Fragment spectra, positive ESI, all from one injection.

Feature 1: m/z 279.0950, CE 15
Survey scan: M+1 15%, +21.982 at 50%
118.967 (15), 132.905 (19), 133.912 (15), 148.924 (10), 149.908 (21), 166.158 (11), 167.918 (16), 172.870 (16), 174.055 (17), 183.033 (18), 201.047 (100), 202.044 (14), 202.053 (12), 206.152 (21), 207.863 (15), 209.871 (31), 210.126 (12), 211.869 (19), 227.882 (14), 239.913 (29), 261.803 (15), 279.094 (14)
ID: Tentatively Triphenylphosphine oxide, O=P(c1ccccc1)(c1ccccc1)c1ccccc1 (C18H15OP, [M+H]+). Some main peaks are unassigned, so the spectrum may be mixed. It comes off at 0.3 min.

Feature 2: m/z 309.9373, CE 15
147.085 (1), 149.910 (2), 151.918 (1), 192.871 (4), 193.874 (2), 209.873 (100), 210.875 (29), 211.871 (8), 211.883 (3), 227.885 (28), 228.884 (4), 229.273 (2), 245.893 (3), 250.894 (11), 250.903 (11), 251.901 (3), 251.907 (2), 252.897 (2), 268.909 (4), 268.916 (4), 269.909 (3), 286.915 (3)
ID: Likely inorganic or metal-containing ion. Confidence 0.80. It comes off at 0.4 min.

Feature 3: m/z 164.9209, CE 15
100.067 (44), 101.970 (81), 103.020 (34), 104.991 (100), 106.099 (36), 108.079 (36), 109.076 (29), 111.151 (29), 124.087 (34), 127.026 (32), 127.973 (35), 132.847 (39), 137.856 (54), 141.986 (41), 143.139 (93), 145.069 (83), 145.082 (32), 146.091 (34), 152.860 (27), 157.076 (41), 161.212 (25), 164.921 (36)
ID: No annotation. It comes off at 0.6 min.

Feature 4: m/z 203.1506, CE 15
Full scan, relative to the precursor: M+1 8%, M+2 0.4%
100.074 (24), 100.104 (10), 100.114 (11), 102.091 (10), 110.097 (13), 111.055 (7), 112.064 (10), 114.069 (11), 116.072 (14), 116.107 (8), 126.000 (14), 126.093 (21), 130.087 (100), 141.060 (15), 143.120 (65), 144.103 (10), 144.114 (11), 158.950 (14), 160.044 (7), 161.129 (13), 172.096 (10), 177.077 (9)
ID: Best ion formula, uncertain: C8H19N4O2+. This spectrum alone may not be enough to confirm it. Confidence 0.54. It comes off at 0.8 min.
Candidates for C8H18N4O2 [M+H]+, with the chance of each: Symmetric dimethylarginine, CN=C(NC)NCCCC(N)C(=O)O (19%); something else (81%)
Peak assignments: 102.091 C5H12NO+; 110.097 C7H12N+; 111.055 C5H7N2O+; 116.072 C5H10NO2+; 116.107 C6H14NO+; 130.087 C6H12NO2+; 144.103 C7H14NO2+; 144.114 C6H14N3O+; 161.129 C7H17N2O2+

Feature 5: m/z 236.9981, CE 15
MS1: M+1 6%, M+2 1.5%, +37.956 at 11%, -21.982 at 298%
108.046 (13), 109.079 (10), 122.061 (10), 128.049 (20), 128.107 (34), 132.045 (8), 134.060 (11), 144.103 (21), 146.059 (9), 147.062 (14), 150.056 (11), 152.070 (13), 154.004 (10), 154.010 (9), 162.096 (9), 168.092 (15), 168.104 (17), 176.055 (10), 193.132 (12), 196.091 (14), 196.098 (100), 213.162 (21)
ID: Unknown. It comes off at 0.8 min.

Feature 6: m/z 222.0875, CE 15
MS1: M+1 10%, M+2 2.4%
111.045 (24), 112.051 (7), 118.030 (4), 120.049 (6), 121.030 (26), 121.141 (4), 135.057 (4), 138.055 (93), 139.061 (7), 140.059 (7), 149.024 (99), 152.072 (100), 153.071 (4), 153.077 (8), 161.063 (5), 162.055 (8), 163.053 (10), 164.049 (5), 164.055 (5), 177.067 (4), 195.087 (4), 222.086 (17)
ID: Best ion formula, uncertain: C10H12N3O3+. Confidence 0.51. It comes off at 0.9 min.
Peak assignments: 111.045 C6H7O2+; 118.030 C7H4NO+; 121.030 C7H5O2+; 138.055 C7H8NO2+; 149.024 C8H5O3+; 152.072 C8H10NO2+; 162.055 C9H8NO2+; 177.067 C9H9N2O2+; 222.086 C10H12N3O3+ (precursor)

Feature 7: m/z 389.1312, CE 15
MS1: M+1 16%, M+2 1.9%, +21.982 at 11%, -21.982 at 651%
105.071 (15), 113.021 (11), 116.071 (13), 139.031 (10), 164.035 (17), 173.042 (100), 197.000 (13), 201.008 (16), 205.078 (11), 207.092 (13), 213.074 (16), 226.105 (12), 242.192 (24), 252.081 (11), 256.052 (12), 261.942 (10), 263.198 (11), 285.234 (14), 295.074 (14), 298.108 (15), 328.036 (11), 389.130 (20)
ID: Best ion formula, uncertain: C17H22N2NaO7+. Another ion of the same compound would help confirm this. Confidence 0.87. It comes off at 1.0 min.
Peak assignments: 105.071 C8H9+; 113.021 C3H6NaO3+; 116.071 C5H10NO2+; 164.035 C8H6NO3+; 207.092 C14H11N2+; 226.105 C9H17NNaO4+; 298.108 C17H16NO4+; 389.130 C17H22N2NaO7+ (precursor)

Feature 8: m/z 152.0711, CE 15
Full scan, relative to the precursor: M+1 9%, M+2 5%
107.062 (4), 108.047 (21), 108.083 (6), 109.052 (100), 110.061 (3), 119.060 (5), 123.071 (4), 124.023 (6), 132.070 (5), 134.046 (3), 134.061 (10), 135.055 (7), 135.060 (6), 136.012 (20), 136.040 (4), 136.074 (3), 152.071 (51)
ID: Best ion formula, uncertain: C8H10NO2+. Confidence 0.79. It comes off at 1.1 min.
Peak assignments: 134.061 C8H8NO+; 152.071 C8H10NO2+ (precursor)

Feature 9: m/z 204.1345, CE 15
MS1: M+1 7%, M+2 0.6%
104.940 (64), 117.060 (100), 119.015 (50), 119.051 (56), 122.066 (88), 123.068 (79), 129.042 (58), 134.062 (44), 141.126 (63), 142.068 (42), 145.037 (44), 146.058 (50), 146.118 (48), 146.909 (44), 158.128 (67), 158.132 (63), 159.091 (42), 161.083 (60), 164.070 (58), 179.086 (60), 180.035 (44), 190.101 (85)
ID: Best ion formula, uncertain: C8H18N3O3+. This spectrum alone may not be enough to confirm it. Some main peaks are unassigned, so the spectrum may be mixed. It comes off at 1.2 min.

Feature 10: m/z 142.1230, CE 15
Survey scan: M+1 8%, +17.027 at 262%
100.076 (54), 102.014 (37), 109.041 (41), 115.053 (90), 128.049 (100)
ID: Best ion formula, uncertain: C8H16NO+. Some main peaks are unassigned, so the spectrum may be mixed. It comes off at 1.2 min.

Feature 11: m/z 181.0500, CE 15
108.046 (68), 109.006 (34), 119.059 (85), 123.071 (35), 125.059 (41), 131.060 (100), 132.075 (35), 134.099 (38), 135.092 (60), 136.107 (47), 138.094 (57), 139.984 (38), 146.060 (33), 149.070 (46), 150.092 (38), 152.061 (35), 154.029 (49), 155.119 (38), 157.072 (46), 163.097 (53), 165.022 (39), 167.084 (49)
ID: Best ion formula, uncertain: C9H9O4+. This scan alone may not settle the call. Some main peaks are unassigned, so the spectrum may be mixed. The spectrum may be mixed. It comes off at 1.2 min.

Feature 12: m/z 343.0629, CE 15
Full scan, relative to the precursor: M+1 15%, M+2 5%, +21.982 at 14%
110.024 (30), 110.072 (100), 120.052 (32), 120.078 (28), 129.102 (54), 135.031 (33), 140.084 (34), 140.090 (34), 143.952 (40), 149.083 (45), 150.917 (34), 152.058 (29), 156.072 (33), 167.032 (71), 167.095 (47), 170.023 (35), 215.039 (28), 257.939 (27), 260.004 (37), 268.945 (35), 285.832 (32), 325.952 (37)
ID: Losses from the precursor: C6H8O6 to 167.032. Low-mass fragments fit 110.024 C5H4NO2+. It comes off at 1.4 min.

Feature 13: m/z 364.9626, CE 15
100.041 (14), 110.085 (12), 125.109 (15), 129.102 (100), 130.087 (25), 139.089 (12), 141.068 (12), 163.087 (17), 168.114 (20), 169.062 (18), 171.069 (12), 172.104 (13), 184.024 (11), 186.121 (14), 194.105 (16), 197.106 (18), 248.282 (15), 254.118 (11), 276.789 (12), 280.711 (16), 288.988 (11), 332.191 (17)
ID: Low-mass fragments fit 125.109 C7H13N2+, 100.041 C4H6NO2+. The spectrum may be mixed. It comes off at 1.5 min.

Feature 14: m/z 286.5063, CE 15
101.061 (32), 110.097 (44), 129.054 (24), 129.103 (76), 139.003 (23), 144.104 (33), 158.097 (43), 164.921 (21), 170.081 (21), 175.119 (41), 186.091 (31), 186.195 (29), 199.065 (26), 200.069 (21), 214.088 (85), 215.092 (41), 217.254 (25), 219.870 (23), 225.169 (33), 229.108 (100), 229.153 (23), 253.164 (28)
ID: No annotation. It comes off at 1.5 min.

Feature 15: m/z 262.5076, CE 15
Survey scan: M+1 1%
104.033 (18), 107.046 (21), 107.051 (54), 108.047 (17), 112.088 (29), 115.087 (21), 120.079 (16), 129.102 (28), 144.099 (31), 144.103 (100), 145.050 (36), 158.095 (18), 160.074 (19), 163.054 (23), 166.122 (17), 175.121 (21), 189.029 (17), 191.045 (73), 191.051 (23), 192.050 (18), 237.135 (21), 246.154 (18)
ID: No annotation. It comes off at 1.7 min.

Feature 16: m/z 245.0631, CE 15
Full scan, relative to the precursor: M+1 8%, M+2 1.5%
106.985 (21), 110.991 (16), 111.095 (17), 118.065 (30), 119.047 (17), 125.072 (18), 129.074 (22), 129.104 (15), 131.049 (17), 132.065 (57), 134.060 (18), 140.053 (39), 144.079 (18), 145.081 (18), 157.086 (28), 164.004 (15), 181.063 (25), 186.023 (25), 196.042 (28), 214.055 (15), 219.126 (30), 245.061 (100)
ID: No annotation. It comes off at 1.7 min.

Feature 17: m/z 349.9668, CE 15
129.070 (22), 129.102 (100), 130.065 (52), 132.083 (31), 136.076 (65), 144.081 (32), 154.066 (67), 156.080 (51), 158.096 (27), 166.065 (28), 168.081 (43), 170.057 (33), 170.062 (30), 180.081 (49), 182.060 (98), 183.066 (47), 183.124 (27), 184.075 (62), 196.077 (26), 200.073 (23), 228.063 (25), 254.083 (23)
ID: Low-mass fragments fit 144.081 C10H10N+, 130.065 C9H8N+, 129.070 C10H9+. The spectrum may be mixed. It comes off at 1.8 min.

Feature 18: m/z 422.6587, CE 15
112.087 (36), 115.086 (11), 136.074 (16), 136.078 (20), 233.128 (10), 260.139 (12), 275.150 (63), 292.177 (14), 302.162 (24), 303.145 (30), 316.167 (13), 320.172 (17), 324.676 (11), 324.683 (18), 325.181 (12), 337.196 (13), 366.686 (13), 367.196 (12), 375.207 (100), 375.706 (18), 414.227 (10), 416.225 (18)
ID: Low-mass fragments fit 115.086 C5H11N2O+. The spectrum may be mixed. It comes off at 1.8 min.

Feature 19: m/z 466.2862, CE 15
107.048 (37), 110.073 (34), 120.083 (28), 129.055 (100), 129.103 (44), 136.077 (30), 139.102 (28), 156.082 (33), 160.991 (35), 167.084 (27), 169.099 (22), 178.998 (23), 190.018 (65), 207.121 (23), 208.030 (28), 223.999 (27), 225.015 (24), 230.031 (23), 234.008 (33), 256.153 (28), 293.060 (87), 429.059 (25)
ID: Low-mass fragments fit 136.077 C8H10NO+. The spectrum may be mixed. It comes off at 1.8 min.

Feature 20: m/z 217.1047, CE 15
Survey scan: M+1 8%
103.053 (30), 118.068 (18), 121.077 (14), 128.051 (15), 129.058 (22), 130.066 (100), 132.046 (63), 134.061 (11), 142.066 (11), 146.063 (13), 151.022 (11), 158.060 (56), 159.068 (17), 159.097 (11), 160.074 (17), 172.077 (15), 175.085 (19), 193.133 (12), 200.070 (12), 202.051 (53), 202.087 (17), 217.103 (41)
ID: Not annotated. It comes off at 1.8 min.

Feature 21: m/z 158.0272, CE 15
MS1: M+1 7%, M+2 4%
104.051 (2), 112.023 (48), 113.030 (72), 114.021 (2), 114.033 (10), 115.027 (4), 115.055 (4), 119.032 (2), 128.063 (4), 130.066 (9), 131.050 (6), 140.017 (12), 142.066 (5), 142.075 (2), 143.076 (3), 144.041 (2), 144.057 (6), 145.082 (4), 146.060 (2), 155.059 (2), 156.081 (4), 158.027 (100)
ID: C6H8NO2S+; most likely C6H7NO2S as [M+H]+. No structure assigned. This scan alone may not settle the call. Confidence 0.75. It comes off at 1.9 min.
Candidates for C6H7NO2S [M+H]+, with the chance of each: Cc1ncsc1CC(=O)O (27%); something else (73%)
Peak assignments: 112.023 C5H6NS+; 140.017 C6H6NOS+; 158.027 C6H8NO2S+ (precursor)

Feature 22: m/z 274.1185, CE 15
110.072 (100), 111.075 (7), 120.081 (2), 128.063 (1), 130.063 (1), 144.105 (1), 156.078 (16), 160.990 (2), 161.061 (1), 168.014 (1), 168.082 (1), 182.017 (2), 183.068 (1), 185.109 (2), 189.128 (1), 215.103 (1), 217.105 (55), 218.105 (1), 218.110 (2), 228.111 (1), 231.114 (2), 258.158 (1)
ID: C14H16N3O3+; most likely C14H15N3O3 as [M+H]+. No structure assigned. Likely class: Carboxylic acids and derivatives. This scan alone may not settle the call. Confidence 0.91. It comes off at 2.0 min.
Candidates for C14H15N3O3 [M+H]+, with the chance of each: O=C(Cc1ccccc1)NC(Cc1cnc[nH]1)C(=O)O (14%); something else (86%)
Peak assignments: 110.072 C5H8N3+; 156.078 C6H10N3O2+

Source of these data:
Instrument: Waters SYNAPT G2-S
